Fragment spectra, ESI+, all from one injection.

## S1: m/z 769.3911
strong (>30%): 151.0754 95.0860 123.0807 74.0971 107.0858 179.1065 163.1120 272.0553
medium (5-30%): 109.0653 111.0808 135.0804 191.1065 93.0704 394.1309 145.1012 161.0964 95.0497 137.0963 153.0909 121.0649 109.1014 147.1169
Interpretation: [M+H]+ of C41H56N2O12; a weak lead is CCCNCc1c2c(O)c3c(O)c(C)c4c(c3c1O)C(=O)C(C)(OC=CC(OC)C(C)C(OC(C)=O)C(C)C(O)C(C)C(O)C(C)C=CC=C(C)C(=O)N2)O4 or something close to it. Estimated probability 0.52. Retention 659 s.
Candidates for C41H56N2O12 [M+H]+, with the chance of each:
- 29% CCN(CC)C(=O)COc1cc2c(O)c3c(O)c(C)c4c(c13)C(=O)C(C)(OC=CC(OC)C(C)C(O)C(C)C(O)C(C)C(O)C(C)C=CC=C(C)C(=O)N2)O4
- 7% CCCNCc1c2c(O)c3c(O)c(C)c4c(c3c1O)C(=O)C(C)(OC=CC(OC)C(C)C(OC(C)=O)C(C)C(O)C(C)C(O)C(C)C=CC=C(C)C(=O)N2)O4
- 64% other
Peak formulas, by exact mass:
- m/z 394.1309 C25H18N2O3+•
- m/z 272.0553 C14H10NO5+
- m/z 191.1065 C12H15O2+
- m/z 179.1065 C11H15O2+
- m/z 163.1120 C11H15O+
- m/z 161.0964 C11H13O+
- m/z 153.0909 C9H13O2+
- m/z 151.0754 C9H11O2+
- m/z 147.1169 C11H15+
- m/z 145.1012 C11H13+
- m/z 137.0963 C9H13O+
- m/z 135.0804 C9H11O+
- m/z 123.0807 C8H11O+
- m/z 121.0649 C8H9O+
- m/z 111.0808 C7H11O+
- m/z 109.1014 C8H13+
- m/z 109.0653 C7H9O+
- m/z 107.0858 C8H11+
- m/z 95.0860 C7H11+
- m/z 95.0497 C6H7O+
- m/z 93.0704 C7H9+
- m/z 74.0971 C4H12N+

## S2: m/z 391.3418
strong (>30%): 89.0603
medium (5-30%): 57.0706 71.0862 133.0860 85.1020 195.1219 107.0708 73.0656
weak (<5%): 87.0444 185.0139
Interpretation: [M+H]+ of C22H46O5; a weak lead is 2-[2-[2-(2-tetradecoxyethoxy)ethoxy]ethoxy]ethanol, CCCCCCCCCCCCCCOCCOCCOCCOCCO or something close to it. Likely class: Organooxygen compounds. Estimated probability 0.65. Retention 658 s.
Candidates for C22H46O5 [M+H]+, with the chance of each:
- 65% 2-[2-[2-(2-tetradecoxyethoxy)ethoxy]ethoxy]ethanol, CCCCCCCCCCCCCCOCCOCCOCCOCCO
- 35% other
Peak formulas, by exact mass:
- m/z 107.0708 C4H11O3+
- m/z 85.1020 C6H13+
- m/z 73.0656 C4H9O+
- m/z 71.0862 C5H11+
- m/z 57.0706 C4H9+

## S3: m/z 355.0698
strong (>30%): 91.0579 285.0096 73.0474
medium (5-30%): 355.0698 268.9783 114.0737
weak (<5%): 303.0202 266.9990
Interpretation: Reads as siloxane background ion. Estimated probability 0.95. Retention 652 s.

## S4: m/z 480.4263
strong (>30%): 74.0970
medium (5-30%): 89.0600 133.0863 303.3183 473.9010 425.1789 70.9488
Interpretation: Tentative composition C26H58NO6+. Likely class: Organooxygen compounds. Estimated probability 0.87. Retention 652 s.

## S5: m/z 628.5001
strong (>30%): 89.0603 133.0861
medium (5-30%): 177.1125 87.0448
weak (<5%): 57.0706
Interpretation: [M+NH4]+ of C32H66O10; a weak lead is CCCCCCCCCCCCCCOCCOCCOCCOCCOCCOCCOCCOCCOCCO or something close to it. Likely class: Organooxygen compounds. Estimated probability 0.66. Retention 649 s.
Candidates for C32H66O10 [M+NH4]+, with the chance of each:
- 66% CCCCCCCCCCCCCCOCCOCCOCCOCCOCCOCCOCCOCCOCCO
- 34% other
Peak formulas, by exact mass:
- m/z 177.1125 C8H17O4+
- m/z 133.0861 C6H13O3+
- m/z 89.0603 C4H9O2+
- m/z 87.0448 C4H7O2+

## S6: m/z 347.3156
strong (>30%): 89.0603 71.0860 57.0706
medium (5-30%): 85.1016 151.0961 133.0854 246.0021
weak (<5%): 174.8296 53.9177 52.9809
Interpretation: [M+H]+ of C20H42O4; probably 2-[2-(2-tetradecoxyethoxy)ethoxy]ethanol, CCCCCCCCCCCCCCOCCOCCOCCO or a near isomer. Likely class: Organooxygen compounds. Estimated probability 0.71. Retention 659 s.
Candidates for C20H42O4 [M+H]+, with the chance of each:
- 71% 2-[2-(2-tetradecoxyethoxy)ethoxy]ethanol, CCCCCCCCCCCCCCOCCOCCOCCO
- 29% other
Peak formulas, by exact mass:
- m/z 151.0961 C6H15O4+
- m/z 85.1016 C6H13+
- m/z 71.0860 C5H11+
- m/z 57.0706 C4H9+

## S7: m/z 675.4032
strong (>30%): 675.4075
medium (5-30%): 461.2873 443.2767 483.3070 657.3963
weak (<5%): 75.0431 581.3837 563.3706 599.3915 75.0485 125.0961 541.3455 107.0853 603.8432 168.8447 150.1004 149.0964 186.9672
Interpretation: Small ions: 149.0964 C10H13O+, 125.0961 C8H13O+, 107.0853 C8H11+. Retention 653 s.

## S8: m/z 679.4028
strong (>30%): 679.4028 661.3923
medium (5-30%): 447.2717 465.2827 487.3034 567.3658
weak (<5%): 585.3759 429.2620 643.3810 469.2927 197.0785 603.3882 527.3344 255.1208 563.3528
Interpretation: [M+Na]+ of C35H60O11; a weak lead is Monensin B, COC(C(C)C(=O)O)C(C)C1OC2(CCC(C)(C3CCC(C)(C4OC(C5OC(O)(CO)C(C)CC5C)CC4C)O3)O2)CC(O)C1C or something close to it. Likely class: Fatty Acyls. Estimated probability 0.52. Retention 661 s.
Candidates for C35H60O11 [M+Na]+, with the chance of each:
- 43% Monensin B, COC(C(C)C(=O)O)C(C)C1OC2(CCC(C)(C3CCC(C)(C4OC(C5OC(O)(CO)C(C)CC5C)CC4C)O3)O2)CC(O)C1C
- 57% other
Peak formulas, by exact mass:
- m/z 679.4028 C35H60NaO11+ (precursor)
- m/z 661.3923 C35H58NaO10+ (loss of H2O)
- m/z 585.3759 C33H54NaO7+ (loss of C2H6O4)
- m/z 487.3034 C27H44NaO6+
- m/z 469.2927 C27H42NaO5+
- m/z 465.2827 C24H42NaO7+
- m/z 447.2717 C24H40NaO6+
- m/z 429.2620 C24H38NaO5+

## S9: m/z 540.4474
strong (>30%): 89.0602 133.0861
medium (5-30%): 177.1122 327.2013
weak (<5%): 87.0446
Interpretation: [M+NH4]+ of C28H58O8; a weak lead is CCCCCCCCCCCCCCOCCOCCOCCOCCOCCOCCOCCO or something close to it. Estimated probability 0.60. Retention 650 s.
Candidates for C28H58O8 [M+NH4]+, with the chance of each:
- 60% CCCCCCCCCCCCCCOCCOCCOCCOCCOCCOCCOCCO
- 40% other
Peak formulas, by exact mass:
- m/z 327.2013 C14H31O8+

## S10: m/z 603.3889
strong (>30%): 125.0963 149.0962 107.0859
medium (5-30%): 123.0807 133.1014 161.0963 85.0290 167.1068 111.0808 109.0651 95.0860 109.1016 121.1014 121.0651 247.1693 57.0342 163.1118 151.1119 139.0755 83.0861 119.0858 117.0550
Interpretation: Tentative composition C35H55O8+. Estimated probability 0.78. Retention 662 s.
Peak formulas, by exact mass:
- m/z 247.1693 C16H23O2+
- m/z 167.1068 C10H15O2+
- m/z 163.1118 C11H15O+
- m/z 161.0963 C11H13O+
- m/z 151.1119 C10H15O+
- m/z 149.0962 C10H13O+
- m/z 139.0755 C8H11O2+
- m/z 133.1014 C10H13+
- m/z 125.0963 C8H13O+
- m/z 123.0807 C8H11O+
- m/z 121.1014 C9H13+
- m/z 121.0651 C8H9O+
- m/z 119.0858 C9H11+
- m/z 117.0550 C5H9O3+
- m/z 111.0808 C7H11O+
- m/z 109.1016 C8H13+
- m/z 109.0651 C7H9O+
- m/z 107.0859 C8H11+
- m/z 95.0860 C7H11+
- m/z 85.0290 C4H5O2+
- m/z 83.0861 C6H11+
- m/z 57.0342 C3H5O+

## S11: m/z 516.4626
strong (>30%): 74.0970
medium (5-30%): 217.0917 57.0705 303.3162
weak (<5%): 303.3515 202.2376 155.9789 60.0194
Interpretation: Formula candidates: C30H62NO5+ (35% of fragment height). Small ions: 74.0970 C4H12N+. Retention 668 s.

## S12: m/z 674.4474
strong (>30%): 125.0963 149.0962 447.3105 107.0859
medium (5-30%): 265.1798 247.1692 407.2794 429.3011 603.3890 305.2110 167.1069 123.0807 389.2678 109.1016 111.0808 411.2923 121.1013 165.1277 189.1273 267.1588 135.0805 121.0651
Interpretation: [M+NH4]+ of C35H60O11; a weak lead is Monensin B, COC(C(C)C(=O)O)C(C)C1OC2(CCC(C)(C3CCC(C)(C4OC(C5OC(O)(CO)C(C)CC5C)CC4C)O3)O2)CC(O)C1C or something close to it. Estimated probability 0.52. Retention 657 s.
Candidates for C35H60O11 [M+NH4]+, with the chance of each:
- 37% Monensin B, COC(C(C)C(=O)O)C(C)C1OC2(CCC(C)(C3CCC(C)(C4OC(C5OC(O)(CO)C(C)CC5C)CC4C)O3)O2)CC(O)C1C
- 5% CCC1(C2OC(C3OC(O)(CO)C(C)CC3C)CC2C)CCC(C2(C)CCC3(CC(O)C(C)C(C(C)C(O)C(C)C(=O)O)O3)O2)O1
- 58% other
Peak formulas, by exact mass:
- m/z 603.3890 C35H55O8+ (loss of H9NO3)
- m/z 407.2794 C24H39O5+
- m/z 305.2110 C19H29O3+
- m/z 267.1588 C15H23O4+
- m/z 265.1798 C16H25O3+
- m/z 247.1692 C16H23O2+
- m/z 189.1273 C13H17O+
- m/z 167.1069 C10H15O2+
- m/z 165.1277 C11H17O+
- m/z 149.0962 C10H13O+
- m/z 135.0805 C9H11O+
- m/z 125.0963 C8H13O+
- m/z 123.0807 C8H11O+
- m/z 121.1013 C9H13+
- m/z 121.0651 C8H9O+
- m/z 111.0808 C7H11O+
- m/z 109.1016 C8H13+
- m/z 107.0859 C8H11+

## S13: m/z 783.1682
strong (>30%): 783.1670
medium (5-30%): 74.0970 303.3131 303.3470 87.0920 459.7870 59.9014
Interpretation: Small ions: 87.0920 C4H11N2+, 74.0970 C4H12N+. Retention 667 s.

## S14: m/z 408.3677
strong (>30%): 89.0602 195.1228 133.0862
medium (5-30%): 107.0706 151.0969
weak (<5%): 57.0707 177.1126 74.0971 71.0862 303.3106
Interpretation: [M+NH4]+ of C22H46O5; a weak lead is 2-[2-[2-(2-tetradecoxyethoxy)ethoxy]ethoxy]ethanol, CCCCCCCCCCCCCCOCCOCCOCCOCCO or something close to it. Estimated probability 0.65. Retention 652 s.
Candidates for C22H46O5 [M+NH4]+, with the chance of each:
- 65% 2-[2-[2-(2-tetradecoxyethoxy)ethoxy]ethoxy]ethanol, CCCCCCCCCCCCCCOCCOCCOCCOCCO
- 35% other
Peak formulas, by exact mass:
- m/z 195.1228 C8H19O5+
- m/z 151.0969 C6H15O4+
- m/z 107.0706 C4H11O3+
- m/z 71.0862 C5H11+
- m/z 57.0707 C4H9+

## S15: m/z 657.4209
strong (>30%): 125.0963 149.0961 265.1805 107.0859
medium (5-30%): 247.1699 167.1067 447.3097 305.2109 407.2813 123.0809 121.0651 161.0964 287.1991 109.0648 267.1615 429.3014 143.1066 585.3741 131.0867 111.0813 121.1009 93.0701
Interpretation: [M+H]+ of C35H60O11; a weak lead is Monensin B, COC(C(C)C(=O)O)C(C)C1OC2(CCC(C)(C3CCC(C)(C4OC(C5OC(O)(CO)C(C)CC5C)CC4C)O3)O2)CC(O)C1C or something close to it. Estimated probability 0.51. Retention 661 s.
Candidates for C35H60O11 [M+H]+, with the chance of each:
- 28% Monensin B, COC(C(C)C(=O)O)C(C)C1OC2(CCC(C)(C3CCC(C)(C4OC(C5OC(O)(CO)C(C)CC5C)CC4C)O3)O2)CC(O)C1C
- 3% CCC1(C2OC(C3OC(O)(CO)C(C)CC3C)CC2C)CCC(C2(C)CCC3(CC(O)C(C)C(C(C)C(O)C(C)C(=O)O)O3)O2)O1
- 69% other
Peak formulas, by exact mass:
- m/z 447.3097 C27H43O5+
- m/z 305.2109 C19H29O3+
- m/z 265.1805 C16H25O3+
- m/z 247.1699 C16H23O2+
- m/z 167.1067 C10H15O2+
- m/z 161.0964 C11H13O+
- m/z 149.0961 C10H13O+
- m/z 143.1066 C8H15O2+
- m/z 131.0867 C10H11+
- m/z 125.0963 C8H13O+
- m/z 123.0809 C8H11O+
- m/z 121.1009 C9H13+
- m/z 121.0651 C8H9O+
- m/z 111.0813 C7H11O+
- m/z 109.0648 C7H9O+
- m/z 107.0859 C8H11+
- m/z 93.0701 C7H9+

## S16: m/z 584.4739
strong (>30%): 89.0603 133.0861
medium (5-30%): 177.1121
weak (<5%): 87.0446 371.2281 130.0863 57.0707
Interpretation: [M+NH4]+ of C30H62O9; a weak lead is CCCCCCCCCCCCCCOCCOCCOCCOCCOCCOCCOCCOCCO or something close to it. Estimated probability 0.60. Retention 649 s.
Candidates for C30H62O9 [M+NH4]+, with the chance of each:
- 60% CCCCCCCCCCCCCCOCCOCCOCCOCCOCCOCCOCCOCCO
- 40% other
Peak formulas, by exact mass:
- m/z 177.1121 C8H17O4+
- m/z 133.0861 C6H13O3+
- m/z 89.0603 C4H9O2+
- m/z 87.0446 C4H7O2+

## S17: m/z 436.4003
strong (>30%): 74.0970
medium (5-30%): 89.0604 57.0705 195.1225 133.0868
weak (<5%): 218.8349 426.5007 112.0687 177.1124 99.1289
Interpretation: Tentative composition C24H54NO5+. Likely class: Organooxygen compounds. Estimated probability 0.87. Retention 654 s.
Peak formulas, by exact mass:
- m/z 195.1225 C8H19O5+
- m/z 57.0705 C4H9+

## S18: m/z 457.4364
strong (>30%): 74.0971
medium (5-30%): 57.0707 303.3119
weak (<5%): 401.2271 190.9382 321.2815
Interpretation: Formula candidates: C27H57N2O3+ (49% of fragment height). Small ions: 74.0971 C4H12N+. Retention 665 s.

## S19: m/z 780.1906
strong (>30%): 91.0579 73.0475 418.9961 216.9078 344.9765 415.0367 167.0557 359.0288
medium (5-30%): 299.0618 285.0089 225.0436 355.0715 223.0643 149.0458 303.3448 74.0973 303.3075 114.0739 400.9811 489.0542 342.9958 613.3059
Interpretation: Reads as siloxane background ion. Estimated probability 0.95. Retention 650 s.

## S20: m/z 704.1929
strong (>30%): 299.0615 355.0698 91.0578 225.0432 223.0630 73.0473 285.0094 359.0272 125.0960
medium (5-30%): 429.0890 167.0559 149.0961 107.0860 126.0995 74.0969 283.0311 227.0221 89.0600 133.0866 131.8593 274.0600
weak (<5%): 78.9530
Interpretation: Reads as siloxane background ion. Estimated probability 0.95. Retention 656 s.

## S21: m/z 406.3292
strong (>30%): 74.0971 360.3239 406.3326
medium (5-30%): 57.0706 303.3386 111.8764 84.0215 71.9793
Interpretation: Mass differences fit CH2O2 to 360.3239. Small ions: 74.0971 C4H12N+. Retention 666 s.

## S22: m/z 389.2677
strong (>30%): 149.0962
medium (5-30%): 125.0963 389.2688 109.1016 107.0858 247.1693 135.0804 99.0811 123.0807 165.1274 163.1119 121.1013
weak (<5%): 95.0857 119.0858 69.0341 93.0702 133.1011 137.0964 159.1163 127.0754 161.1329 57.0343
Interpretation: Tentative composition C24H37O4+. May be an in-source fragment. Estimated probability 0.82. Retention 661 s.
Peak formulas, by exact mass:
- m/z 389.2688 C24H37O4+ (precursor)
- m/z 247.1693 C16H23O2+
- m/z 165.1274 C11H17O+
- m/z 163.1119 C11H15O+
- m/z 149.0962 C10H13O+
- m/z 135.0804 C9H11O+
- m/z 125.0963 C8H13O+
- m/z 123.0807 C8H11O+
- m/z 121.1013 C9H13+
- m/z 119.0858 C9H11+
- m/z 109.1016 C8H13+
- m/z 107.0858 C8H11+
- m/z 99.0811 C6H11O+
- m/z 95.0857 C7H11+
- m/z 93.0702 C7H9+
- m/z 69.0341 C4H5O+

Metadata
Mass spectrometer: Q Exactive HF
Preparation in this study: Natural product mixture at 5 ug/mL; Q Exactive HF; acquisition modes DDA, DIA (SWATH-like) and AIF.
Material: mixture of natural product standards
Method: data-dependent acquisition (DDA), Q Exactive HF
Run type: standard
Dose: 5 ug/mL
Title: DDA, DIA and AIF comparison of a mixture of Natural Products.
